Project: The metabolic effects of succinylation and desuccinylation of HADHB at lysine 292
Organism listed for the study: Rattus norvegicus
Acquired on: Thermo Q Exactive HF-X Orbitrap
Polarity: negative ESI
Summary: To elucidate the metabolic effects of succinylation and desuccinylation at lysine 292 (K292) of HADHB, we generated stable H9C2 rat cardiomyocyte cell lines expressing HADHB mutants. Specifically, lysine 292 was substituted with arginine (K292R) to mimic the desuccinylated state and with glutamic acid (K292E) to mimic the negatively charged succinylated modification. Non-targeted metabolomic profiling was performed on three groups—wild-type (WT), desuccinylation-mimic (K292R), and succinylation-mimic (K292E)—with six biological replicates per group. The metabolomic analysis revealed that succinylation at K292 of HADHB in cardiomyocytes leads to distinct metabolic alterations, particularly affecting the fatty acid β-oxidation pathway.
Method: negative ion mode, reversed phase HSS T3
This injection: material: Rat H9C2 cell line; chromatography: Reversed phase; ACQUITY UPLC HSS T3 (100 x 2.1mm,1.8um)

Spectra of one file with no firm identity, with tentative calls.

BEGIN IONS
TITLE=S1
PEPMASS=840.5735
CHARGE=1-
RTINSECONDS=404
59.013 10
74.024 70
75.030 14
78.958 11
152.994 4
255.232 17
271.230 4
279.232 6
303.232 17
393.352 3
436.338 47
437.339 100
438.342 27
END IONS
No formula scored well. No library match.

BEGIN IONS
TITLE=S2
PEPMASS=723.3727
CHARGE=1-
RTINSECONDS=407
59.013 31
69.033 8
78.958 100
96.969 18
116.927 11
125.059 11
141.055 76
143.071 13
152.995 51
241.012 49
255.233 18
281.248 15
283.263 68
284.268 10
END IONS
No formula scored well. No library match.

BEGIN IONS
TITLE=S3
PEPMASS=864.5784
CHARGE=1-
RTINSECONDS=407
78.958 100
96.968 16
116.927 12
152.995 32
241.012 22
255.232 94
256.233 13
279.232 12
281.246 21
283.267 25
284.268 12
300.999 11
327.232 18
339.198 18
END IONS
No formula scored well. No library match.

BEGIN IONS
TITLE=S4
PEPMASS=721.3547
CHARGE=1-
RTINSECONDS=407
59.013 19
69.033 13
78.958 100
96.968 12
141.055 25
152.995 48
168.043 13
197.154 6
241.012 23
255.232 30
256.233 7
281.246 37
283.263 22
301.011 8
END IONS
No formula scored well. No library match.

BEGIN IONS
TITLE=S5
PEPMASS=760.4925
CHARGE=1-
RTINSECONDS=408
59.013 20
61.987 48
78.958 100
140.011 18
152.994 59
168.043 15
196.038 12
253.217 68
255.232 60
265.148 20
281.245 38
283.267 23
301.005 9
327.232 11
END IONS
Best ion formula, uncertain: C41H72NNaO8P-. Another ion of the same compound would help confirm this.

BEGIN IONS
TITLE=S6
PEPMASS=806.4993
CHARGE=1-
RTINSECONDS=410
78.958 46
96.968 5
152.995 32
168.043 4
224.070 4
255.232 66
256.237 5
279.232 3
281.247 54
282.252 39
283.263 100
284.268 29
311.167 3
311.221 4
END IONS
No formula scored well. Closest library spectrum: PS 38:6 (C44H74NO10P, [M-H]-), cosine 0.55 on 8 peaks; too weak to name it.

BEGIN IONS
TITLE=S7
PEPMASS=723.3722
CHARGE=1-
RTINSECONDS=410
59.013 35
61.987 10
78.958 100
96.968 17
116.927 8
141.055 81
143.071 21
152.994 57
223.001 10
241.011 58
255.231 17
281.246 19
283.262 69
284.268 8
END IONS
No formula scored well. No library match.

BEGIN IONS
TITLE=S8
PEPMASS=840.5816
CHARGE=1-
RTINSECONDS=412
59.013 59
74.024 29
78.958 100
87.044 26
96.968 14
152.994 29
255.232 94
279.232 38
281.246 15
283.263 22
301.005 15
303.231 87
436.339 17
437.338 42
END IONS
No formula scored well. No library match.

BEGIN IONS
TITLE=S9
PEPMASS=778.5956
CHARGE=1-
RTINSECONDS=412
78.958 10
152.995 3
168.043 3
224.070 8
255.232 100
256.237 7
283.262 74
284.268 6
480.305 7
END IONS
A weak lead: PC O-33:0, C41H84NO7P, [M+HCOO]-.

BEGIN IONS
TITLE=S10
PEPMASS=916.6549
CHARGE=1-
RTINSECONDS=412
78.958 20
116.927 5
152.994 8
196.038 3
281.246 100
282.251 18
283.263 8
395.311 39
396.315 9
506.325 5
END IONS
Probably SHexCer 44:2;O2, C50H95NO11S, as [M-H]-.

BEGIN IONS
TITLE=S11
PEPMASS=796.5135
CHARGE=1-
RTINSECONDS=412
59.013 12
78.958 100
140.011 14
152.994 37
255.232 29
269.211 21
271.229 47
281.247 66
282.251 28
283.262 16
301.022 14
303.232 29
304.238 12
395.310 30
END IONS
Probably PE 36:5, C41H72NO8P, as [M+CH3COO]-. Another ion of the same compound would help confirm this.

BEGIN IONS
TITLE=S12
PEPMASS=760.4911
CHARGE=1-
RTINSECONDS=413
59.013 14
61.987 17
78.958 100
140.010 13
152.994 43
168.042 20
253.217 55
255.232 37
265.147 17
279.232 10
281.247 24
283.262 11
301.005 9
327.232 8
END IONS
Best ion formula, uncertain: C41H72NNaO8P-. Another ion of the same compound would help confirm this.

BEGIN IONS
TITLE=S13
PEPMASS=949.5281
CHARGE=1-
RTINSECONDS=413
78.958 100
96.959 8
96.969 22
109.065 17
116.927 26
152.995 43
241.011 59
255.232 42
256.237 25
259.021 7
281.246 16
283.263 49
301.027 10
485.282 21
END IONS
Main product ions: 241.011 C6H10O8P-, 78.958 O3P-. [M-H]- of C47H83O17P; a weak lead is CCCCCCCCCCCCCCCCCC(=O)OCC(COP(=O)(O)OC1C(O)C(O)C(O)C(O)C1O)OC(=O)CCCC=CCC1C2CC(OO2)C1C=CC(CCCCC)OO or something close to it.

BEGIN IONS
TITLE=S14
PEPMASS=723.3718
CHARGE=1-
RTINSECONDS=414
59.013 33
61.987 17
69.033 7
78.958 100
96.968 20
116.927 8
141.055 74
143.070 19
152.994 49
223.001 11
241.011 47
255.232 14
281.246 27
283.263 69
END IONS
No formula scored well. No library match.

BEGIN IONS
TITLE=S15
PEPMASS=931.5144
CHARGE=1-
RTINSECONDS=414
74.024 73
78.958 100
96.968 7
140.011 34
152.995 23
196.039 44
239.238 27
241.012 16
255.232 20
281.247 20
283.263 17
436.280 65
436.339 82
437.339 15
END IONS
A weak lead: PI 38:5;O3, C47H81O16P, [M-H]-. A better scan would help confirm this.

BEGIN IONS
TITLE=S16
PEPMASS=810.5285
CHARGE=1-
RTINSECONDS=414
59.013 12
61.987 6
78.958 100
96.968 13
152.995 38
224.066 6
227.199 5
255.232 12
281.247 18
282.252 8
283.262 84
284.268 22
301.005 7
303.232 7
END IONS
A weak lead: PE 38:5, C43H76NO8P, [M+HCOO]-. Another ion of the same compound would help confirm this.

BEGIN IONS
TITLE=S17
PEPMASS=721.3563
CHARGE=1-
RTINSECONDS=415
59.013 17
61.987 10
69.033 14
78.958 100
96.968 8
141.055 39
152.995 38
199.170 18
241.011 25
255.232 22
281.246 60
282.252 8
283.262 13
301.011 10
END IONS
No formula scored well. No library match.

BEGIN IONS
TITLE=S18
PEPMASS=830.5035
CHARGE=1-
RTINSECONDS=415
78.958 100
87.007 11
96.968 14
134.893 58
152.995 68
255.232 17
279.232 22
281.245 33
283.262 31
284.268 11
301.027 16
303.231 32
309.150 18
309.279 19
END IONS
No formula scored well. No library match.

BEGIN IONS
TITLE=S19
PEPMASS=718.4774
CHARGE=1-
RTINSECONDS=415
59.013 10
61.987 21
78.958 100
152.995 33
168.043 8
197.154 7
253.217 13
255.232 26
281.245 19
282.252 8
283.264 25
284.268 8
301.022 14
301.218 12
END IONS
Best ion formula, uncertain: C41H69NO7P-. Another ion of the same compound would help confirm this.

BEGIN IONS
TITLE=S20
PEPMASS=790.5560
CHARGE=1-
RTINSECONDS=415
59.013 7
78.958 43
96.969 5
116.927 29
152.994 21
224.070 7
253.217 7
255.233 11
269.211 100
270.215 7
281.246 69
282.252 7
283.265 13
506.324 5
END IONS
No formula scored well. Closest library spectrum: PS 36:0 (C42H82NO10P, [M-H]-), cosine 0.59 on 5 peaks; too weak to name it.

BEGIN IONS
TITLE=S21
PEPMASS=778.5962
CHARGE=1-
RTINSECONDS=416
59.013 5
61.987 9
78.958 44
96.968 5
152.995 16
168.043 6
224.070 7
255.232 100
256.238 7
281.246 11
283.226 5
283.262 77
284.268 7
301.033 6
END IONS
Fragments: 283.262 C18H35O2-, 255.232 C16H31O2-, 78.958 O3P-. A weak lead: PC O-33:0, C41H84NO7P, [M+HCOO]-.

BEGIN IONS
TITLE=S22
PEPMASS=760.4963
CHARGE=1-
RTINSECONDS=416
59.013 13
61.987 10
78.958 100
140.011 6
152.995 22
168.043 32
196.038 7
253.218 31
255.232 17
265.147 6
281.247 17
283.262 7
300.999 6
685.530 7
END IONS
Main product ions: 283.262 C18H35O2-, 281.247 C18H33O2-, 255.232 C16H31O2-, 168.043 C4H11NO4P-, 78.958 O3P-, 59.013 C2H3O2-. Best ion formula, uncertain: C43H71NO8P-. Class: Glycerophospholipids.

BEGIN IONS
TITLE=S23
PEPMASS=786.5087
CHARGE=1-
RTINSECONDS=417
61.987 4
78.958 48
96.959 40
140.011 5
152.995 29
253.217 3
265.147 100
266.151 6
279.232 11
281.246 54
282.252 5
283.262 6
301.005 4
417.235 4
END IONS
Best ion formula, uncertain: C43H74NNaO8P-. Another ion of the same compound would help confirm this.

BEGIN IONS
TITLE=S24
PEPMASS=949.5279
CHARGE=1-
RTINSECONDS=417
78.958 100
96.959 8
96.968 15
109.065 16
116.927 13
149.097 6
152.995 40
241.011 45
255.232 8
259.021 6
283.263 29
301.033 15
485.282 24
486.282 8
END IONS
Main product ions: 485.282 C36H37O-, 301.033 C15H9O7-, 283.263 C18H35O2-, 109.065 C7H9O-, 96.968 H2O4P-, 78.958 O3P-. [M-H]- of C47H83O17P; a weak lead is CCCCCCCCCCCCCCCCCC(=O)OCC(COP(=O)(O)OC1C(O)C(O)C(O)C(O)C1O)OC(=O)CCCC=CCC1C2CC(OO2)C1C=CC(CCCCC)OO or something close to it.

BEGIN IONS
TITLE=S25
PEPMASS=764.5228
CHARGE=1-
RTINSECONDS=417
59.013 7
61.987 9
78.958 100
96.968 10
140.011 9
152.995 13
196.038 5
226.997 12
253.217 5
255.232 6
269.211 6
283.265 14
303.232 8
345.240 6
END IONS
A weak lead: PE 38:5, C43H76NO8P, [M-H]-.

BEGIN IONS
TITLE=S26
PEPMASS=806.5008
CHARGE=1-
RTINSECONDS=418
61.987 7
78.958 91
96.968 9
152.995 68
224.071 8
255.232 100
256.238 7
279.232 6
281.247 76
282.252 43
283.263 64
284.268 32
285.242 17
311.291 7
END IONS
No formula scored well. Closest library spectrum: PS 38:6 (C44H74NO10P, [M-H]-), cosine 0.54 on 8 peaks; too weak to name it.

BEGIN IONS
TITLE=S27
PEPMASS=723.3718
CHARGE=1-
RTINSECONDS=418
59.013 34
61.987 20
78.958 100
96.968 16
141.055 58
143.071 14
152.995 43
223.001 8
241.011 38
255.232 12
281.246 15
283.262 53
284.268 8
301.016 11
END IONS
No formula scored well. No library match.

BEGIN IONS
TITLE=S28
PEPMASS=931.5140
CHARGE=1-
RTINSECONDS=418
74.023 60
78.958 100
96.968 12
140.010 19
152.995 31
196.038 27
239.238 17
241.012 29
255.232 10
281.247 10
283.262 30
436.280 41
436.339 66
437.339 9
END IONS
A weak lead: PI 38:5;O3, C47H81O16P, [M-H]-.

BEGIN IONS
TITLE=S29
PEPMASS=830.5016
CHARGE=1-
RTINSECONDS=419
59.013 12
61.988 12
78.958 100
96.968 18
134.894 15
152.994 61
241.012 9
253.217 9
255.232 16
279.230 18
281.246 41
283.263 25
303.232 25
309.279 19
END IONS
No formula scored well. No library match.
